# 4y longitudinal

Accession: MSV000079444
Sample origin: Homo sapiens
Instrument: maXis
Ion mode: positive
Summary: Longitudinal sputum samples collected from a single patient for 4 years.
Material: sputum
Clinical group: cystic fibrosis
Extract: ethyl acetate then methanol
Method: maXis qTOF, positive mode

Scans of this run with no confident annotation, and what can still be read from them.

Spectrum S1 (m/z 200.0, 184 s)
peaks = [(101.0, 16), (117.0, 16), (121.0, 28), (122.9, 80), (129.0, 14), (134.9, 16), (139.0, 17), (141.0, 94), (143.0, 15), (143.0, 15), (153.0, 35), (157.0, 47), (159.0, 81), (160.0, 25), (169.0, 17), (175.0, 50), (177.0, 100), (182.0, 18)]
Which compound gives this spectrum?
Reads as inorganic or metal-containing ion.

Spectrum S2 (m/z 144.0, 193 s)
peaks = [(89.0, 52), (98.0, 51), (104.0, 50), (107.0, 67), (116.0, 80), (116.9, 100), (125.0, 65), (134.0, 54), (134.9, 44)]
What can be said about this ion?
Reads as inorganic or metal-containing ion.

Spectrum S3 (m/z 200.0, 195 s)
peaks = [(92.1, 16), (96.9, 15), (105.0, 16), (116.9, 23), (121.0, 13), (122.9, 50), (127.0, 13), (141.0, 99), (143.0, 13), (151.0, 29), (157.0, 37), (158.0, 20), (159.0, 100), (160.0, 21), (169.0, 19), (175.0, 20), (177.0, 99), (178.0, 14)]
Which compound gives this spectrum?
Reads as inorganic or metal-containing ion.

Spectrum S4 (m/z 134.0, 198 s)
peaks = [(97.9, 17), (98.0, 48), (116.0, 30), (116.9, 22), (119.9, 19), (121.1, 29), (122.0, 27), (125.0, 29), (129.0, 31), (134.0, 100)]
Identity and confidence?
Reads as inorganic or metal-containing ion.

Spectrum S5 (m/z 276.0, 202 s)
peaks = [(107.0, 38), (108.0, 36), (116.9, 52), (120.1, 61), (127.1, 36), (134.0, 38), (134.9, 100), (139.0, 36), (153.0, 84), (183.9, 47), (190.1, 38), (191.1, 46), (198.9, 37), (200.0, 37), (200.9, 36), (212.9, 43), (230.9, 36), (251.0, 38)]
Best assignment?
The ion is C10H11N3NaO3S+. This ion alone may not settle the call.

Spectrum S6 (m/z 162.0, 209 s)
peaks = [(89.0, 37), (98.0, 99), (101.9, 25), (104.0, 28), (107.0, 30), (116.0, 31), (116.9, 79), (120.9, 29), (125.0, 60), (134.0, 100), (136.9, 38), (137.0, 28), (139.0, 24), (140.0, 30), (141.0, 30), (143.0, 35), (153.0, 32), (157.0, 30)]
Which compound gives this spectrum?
Reads as inorganic or metal-containing ion.

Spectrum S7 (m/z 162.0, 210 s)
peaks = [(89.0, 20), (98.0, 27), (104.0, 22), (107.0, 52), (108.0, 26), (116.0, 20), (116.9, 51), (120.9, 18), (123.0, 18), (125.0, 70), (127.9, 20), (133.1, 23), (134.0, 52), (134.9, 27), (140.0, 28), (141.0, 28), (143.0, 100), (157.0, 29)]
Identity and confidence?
Reads as inorganic or metal-containing ion.

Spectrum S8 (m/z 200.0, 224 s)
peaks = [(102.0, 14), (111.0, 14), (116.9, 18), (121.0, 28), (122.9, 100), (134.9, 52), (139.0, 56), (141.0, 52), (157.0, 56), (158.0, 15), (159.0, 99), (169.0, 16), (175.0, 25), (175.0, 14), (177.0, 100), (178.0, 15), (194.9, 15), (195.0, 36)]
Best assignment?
Reads as inorganic or metal-containing ion.

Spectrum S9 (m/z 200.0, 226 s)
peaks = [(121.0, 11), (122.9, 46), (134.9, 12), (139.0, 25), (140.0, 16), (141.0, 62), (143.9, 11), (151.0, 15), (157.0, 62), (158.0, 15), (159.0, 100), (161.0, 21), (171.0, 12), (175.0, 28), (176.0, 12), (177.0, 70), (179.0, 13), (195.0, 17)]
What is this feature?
Reads as inorganic or metal-containing ion.

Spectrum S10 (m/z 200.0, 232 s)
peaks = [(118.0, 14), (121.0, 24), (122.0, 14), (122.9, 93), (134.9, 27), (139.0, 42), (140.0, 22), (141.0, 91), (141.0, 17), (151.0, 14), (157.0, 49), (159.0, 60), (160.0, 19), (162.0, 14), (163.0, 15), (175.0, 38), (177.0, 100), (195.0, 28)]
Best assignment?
Reads as inorganic or metal-containing ion.

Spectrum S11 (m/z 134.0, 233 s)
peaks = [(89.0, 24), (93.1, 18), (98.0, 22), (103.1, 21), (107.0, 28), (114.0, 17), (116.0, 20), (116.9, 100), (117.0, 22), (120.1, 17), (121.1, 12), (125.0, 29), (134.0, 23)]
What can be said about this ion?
Reads as inorganic or metal-containing ion.

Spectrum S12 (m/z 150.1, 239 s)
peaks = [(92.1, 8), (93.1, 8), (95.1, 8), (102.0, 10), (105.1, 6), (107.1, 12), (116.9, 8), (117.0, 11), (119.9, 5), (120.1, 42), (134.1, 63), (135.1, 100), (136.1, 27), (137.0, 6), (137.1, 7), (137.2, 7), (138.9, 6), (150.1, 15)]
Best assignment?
The ion is C10H16N+. This scan alone may not settle the call.

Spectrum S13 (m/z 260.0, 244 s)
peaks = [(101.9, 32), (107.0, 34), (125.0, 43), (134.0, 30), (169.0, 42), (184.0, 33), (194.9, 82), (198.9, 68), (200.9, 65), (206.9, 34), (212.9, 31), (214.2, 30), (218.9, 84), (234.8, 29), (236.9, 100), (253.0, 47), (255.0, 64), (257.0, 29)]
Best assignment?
Reads as inorganic or metal-containing ion.

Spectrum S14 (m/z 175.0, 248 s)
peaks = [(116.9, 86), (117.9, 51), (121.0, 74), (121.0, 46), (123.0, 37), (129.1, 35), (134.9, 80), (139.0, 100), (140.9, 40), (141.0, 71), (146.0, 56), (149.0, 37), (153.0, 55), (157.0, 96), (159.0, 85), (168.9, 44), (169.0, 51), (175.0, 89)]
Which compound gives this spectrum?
Reads as inorganic or metal-containing ion.

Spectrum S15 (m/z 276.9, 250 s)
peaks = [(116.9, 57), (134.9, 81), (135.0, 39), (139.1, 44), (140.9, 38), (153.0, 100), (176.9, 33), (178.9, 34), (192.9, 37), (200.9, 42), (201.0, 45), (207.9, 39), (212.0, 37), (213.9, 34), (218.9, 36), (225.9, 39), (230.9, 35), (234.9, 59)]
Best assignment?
Reads as inorganic or metal-containing ion.

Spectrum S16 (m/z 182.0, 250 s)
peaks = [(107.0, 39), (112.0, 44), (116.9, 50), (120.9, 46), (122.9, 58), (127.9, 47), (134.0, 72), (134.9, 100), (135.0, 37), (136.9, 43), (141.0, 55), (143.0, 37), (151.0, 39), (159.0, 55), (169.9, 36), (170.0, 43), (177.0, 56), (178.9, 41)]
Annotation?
Reads as inorganic or metal-containing ion.

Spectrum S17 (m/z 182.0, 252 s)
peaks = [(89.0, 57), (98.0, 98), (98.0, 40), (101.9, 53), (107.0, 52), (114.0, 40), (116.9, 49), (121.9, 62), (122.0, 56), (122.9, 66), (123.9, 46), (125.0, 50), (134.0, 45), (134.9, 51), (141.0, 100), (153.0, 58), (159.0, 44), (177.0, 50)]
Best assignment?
Reads as inorganic or metal-containing ion.

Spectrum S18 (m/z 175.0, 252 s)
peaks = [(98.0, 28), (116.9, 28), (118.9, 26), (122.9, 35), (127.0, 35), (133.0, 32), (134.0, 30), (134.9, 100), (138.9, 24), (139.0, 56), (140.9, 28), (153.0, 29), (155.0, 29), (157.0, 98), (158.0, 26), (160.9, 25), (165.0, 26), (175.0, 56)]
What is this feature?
Reads as inorganic or metal-containing ion.

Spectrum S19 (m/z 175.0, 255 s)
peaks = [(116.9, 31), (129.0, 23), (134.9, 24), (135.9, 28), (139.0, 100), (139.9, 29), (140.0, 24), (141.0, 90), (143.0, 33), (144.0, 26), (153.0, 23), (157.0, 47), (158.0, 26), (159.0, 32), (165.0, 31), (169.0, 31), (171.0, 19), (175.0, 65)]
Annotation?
Reads as inorganic or metal-containing ion.

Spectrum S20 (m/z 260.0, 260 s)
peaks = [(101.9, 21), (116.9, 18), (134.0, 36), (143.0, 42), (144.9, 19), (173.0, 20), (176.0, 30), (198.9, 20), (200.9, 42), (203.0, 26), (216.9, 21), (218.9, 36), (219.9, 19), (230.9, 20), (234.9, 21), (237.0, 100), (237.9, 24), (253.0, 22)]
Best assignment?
Reads as inorganic or metal-containing ion.

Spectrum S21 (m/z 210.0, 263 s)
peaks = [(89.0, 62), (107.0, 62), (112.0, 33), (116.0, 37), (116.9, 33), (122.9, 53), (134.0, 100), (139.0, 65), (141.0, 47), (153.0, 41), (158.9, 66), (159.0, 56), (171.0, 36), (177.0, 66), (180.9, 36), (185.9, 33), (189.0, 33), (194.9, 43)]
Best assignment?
Reads as inorganic or metal-containing ion.

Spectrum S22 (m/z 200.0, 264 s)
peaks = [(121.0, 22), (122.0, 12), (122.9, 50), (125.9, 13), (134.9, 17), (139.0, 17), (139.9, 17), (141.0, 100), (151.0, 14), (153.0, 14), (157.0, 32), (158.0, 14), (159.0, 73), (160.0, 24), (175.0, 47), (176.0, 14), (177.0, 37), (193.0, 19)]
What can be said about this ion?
Reads as inorganic or metal-containing ion.

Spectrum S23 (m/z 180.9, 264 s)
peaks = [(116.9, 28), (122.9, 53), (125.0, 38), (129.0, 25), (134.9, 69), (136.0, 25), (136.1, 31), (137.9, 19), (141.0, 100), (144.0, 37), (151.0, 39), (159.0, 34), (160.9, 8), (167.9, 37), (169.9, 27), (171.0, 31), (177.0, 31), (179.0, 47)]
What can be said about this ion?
Reads as inorganic or metal-containing ion.

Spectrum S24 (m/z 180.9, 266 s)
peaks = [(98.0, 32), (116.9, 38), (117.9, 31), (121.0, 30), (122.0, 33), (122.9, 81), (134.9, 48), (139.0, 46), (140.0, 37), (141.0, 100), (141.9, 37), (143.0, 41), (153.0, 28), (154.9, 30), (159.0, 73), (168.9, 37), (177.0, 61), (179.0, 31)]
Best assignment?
Reads as inorganic or metal-containing ion.

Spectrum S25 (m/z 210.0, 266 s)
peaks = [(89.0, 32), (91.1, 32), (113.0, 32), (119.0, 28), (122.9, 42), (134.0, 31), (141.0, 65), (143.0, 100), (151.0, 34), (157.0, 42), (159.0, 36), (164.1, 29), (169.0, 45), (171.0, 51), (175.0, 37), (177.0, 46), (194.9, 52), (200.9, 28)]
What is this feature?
Reads as inorganic or metal-containing ion.
